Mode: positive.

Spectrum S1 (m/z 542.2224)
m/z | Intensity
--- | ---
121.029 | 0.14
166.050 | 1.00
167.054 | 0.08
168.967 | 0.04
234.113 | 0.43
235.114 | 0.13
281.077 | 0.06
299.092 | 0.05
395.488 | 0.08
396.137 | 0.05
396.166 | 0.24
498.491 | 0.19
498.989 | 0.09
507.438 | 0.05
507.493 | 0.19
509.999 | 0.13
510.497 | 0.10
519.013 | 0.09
C25H36NO12+; most likely C25H35NO12 as [M+H]+. No structure assigned. A better scan would help confirm this. RT 3.9 min.
Assigned peaks: m/z 121.029 C7H5O2+; m/z 166.050 C8H8NO3+; m/z 234.113 C13H16NO3+; m/z 396.166 C19H26NO8+ loss of C6H10O4

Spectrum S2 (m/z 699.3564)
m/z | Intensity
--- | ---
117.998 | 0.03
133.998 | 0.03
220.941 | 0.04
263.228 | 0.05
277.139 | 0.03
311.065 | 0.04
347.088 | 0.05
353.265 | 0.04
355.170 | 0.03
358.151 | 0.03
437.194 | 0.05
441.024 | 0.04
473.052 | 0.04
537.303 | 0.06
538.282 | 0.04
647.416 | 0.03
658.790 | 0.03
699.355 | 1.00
Ion formula probably C33H56NaO14+. RT 6.4 min.

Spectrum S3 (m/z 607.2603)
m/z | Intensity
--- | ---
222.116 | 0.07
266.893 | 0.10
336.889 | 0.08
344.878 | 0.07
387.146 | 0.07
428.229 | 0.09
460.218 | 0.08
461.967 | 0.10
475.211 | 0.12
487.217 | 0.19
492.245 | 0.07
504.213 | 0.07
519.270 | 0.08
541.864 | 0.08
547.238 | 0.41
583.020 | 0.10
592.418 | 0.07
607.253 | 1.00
Neutral losses: C2H4O2 to 547.238. Formula: undetermined. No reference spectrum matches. RT 9.5 min.

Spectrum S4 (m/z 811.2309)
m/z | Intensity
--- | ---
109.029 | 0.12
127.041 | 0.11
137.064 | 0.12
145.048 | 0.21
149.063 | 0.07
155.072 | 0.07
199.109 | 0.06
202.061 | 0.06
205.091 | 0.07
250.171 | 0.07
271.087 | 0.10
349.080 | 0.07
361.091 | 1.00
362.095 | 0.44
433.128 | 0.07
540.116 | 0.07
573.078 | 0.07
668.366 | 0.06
Ion formula probably C36H43O21+. A better scan would help confirm this. RT 3.9 min.
Assigned peaks: m/z 109.029 C6H5O2+; m/z 361.091 C18H17O8+; m/z 433.128 C25H21O7+

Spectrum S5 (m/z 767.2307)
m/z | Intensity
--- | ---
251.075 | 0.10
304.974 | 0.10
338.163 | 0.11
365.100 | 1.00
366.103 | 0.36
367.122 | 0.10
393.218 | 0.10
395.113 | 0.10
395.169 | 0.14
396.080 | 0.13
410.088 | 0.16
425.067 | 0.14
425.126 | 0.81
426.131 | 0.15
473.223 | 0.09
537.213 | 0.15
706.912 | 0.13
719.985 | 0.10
Ion formula probably C40H40NaO14+. RT 5.3 min.
Assigned peaks: m/z 304.974 C7H6NaO12+

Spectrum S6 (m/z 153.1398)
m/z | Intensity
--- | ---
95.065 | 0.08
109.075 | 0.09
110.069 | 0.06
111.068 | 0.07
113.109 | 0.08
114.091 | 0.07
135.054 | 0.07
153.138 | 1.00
Ion formula probably C9H17N2+. A better scan would help confirm this. RT 14.2 min.

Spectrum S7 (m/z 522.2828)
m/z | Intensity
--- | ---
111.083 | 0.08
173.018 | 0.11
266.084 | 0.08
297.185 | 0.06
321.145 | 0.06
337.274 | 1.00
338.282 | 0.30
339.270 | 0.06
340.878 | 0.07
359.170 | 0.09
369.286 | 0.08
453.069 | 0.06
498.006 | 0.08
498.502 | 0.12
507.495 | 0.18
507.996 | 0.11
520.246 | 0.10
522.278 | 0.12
Tentatively the lipid LPS 18:2 (C24H44NO9P, [M+H]+). RT 6.6 min.
Assigned peaks: m/z 321.145 C14H26O6P+; m/z 337.274 C21H37O3+ loss of C3H8NO6P; m/z 338.282 C17H41NO3P+ loss of C7H4O6; m/z 522.278 C24H45NO9P+ (precursor)

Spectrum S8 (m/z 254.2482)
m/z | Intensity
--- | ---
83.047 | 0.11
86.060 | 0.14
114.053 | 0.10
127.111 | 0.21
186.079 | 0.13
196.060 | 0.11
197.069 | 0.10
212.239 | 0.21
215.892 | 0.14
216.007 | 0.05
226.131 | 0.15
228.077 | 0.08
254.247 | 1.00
Ion formula probably C16H32NO+. RT 12.7 min.

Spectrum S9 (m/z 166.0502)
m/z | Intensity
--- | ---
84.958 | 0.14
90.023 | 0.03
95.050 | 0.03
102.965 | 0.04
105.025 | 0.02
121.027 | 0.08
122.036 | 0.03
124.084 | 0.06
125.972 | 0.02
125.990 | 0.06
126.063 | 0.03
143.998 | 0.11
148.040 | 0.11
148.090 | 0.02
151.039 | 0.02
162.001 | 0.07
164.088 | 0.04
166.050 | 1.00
C8H8NO3+; most likely C8H7NO3 as [M+H]+. No structure assigned. RT 5.5 min.

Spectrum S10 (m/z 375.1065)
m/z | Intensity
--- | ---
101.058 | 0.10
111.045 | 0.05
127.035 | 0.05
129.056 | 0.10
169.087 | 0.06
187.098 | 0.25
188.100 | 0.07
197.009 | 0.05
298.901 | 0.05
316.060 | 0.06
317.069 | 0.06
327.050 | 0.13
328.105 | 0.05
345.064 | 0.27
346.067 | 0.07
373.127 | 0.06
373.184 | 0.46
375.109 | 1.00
C19H19O8+; most likely C19H18O8 as [M+H]+. No structure assigned. RT 5.2 min.

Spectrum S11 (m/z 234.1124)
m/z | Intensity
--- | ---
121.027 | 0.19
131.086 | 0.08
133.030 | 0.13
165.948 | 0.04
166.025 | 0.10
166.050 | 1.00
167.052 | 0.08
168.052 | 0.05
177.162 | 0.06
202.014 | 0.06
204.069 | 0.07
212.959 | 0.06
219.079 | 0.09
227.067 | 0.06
Ion formula probably C13H16NO3+. A better scan would help confirm this. RT 5.4 min.
Candidates for C13H15NO3 [M+H]+, with the chance of each: 2-hydroxyimino-1-[4-(3-methylbut-2-enoxy)phenyl]ethanone, CC(C)=CCOc1ccc(C(=O)C=NO)cc1: 0.15; not listed: 0.85
Assigned peaks: m/z 121.027 C7H5O2+ loss of C6H11NO; m/z 131.086 C10H11+ loss of C3H5NO3; m/z 166.050 C8H8NO3+ loss of C5H8

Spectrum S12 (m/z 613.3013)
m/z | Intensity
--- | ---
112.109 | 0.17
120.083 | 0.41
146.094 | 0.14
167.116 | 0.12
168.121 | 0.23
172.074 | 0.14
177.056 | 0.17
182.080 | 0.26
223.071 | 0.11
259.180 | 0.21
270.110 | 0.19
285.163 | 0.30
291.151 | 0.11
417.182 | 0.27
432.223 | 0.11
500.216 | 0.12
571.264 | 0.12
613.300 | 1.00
C35H41N4O6+; most likely C35H40N4O6 as [M+H]+. No structure assigned. A better scan would help confirm this. RT 4.9 min.
Assigned peaks: m/z 167.116 C9H15N2O+; m/z 177.056 C10H9O3+; m/z 182.080 C9H12NO3+; m/z 223.071 C10H11N2O4+; m/z 259.180 C16H23N2O+; m/z 285.163 C22H21+; m/z 291.151 C19H19N2O+; m/z 500.216 C29H30N3O5+ loss of C6H11NO; m/z 613.300 C35H41N4O6+ (precursor)

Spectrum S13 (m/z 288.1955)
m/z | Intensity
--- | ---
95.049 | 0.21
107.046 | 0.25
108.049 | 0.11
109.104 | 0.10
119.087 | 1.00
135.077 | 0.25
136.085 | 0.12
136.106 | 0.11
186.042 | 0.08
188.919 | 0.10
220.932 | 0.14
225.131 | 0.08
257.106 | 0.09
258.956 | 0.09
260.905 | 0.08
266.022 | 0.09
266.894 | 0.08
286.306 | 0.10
Ion formula probably C18H26NO2+. RT 8.9 min.

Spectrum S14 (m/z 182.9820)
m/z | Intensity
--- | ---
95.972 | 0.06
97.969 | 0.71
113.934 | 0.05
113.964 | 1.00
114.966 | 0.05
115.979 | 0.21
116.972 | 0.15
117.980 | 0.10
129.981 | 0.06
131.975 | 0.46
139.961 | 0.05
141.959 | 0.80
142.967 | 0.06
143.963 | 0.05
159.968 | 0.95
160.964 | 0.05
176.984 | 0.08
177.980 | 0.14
Likely inorganic or metal-containing ion. RT 15.0 min.

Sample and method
Sample origin: Citrus sinensis
MS platform: maXis 4G
Preparation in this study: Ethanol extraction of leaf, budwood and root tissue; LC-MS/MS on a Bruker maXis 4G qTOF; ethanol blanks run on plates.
Health: Sick
Strain: Valencia scion
Setting: orchard grove
Material: Budwood
Disease rating: 4
Extract: ethanol
Genotype: rootstock Swingle
Data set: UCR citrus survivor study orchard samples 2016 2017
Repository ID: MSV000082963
